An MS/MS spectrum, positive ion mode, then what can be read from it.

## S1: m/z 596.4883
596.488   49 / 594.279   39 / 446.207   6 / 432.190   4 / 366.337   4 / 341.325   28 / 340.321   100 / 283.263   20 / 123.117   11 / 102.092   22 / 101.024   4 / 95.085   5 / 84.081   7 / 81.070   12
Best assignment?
Low-mass fragments fit 123.117 C9H15+, 102.092 C5H12NO+, 84.081 C5H10N+, 81.070 C6H9+. Retention time: 1165 s.

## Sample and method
Organism or sample type: Pseudo-nitzschia multistriata
MS platform: Bruker Daltonics maXis series
Study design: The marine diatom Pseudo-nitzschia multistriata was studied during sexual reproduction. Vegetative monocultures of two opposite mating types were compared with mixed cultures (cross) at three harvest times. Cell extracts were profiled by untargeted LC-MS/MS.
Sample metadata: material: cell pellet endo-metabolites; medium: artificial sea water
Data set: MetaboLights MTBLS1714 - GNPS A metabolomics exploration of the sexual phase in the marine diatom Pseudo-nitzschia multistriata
Tags: GNPS Metabolomics MetaboLights
MassIVE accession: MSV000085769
